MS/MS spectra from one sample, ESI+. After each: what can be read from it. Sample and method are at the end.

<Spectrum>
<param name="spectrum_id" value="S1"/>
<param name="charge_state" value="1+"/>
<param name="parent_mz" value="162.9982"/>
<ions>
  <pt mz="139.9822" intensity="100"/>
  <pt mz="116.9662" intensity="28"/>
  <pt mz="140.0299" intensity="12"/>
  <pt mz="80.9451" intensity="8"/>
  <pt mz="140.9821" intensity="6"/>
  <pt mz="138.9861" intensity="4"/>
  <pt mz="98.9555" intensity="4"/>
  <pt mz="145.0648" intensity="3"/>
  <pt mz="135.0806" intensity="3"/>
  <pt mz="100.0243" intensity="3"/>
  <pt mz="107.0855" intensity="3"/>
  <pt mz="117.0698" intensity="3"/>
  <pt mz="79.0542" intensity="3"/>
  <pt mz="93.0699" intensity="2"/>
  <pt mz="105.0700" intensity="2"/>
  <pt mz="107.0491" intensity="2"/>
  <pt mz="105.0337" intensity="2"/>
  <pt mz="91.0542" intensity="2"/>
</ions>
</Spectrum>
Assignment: Likely inorganic or metal-containing ion. This scan alone may not settle the call. Estimated probability 0.78. Retention 155 s.

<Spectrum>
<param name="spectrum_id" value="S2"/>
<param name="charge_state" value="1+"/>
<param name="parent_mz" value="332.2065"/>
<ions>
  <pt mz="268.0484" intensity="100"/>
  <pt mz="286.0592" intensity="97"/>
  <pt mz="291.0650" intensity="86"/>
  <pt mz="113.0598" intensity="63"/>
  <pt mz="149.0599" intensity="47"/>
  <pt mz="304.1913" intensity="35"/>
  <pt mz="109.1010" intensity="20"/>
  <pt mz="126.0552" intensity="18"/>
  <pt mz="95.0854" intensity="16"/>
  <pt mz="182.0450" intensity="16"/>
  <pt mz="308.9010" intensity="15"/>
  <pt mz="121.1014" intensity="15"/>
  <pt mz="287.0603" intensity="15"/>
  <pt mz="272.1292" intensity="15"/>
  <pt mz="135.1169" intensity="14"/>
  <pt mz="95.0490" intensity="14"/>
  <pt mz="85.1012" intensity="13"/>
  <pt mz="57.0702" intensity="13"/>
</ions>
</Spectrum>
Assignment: Tentative composition C16H30NO6+. This scan alone may not settle the call. Retention 154 s.

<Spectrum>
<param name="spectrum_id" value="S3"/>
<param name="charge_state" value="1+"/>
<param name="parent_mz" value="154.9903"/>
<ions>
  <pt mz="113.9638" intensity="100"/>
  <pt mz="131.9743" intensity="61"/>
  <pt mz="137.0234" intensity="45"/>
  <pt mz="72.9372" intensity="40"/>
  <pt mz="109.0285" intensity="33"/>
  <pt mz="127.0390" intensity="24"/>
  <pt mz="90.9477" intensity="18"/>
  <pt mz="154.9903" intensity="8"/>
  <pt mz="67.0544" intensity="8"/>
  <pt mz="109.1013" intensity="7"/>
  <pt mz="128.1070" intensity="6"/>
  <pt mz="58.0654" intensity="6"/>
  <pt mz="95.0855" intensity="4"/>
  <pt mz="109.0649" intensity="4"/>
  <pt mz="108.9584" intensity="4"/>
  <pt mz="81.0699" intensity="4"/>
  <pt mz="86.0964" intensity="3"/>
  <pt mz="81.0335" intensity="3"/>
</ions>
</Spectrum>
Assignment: Likely iron adduct ion: FeC4H7N2O+. Estimated probability 0.93. Retention 154 s.

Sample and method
Species: Alternaria
Mass spectrometer: Q Exactive
Study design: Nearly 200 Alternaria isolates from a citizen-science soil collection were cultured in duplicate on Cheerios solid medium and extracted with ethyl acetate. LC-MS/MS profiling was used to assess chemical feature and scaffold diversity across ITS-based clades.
Run details: extract: ethyl acetate; time: 3 weeks; method: C18 reverse phase, positive ESI, Q Exactive; material: fungal culture extract
Data set: Chemical and Genetic Fungal Diversity
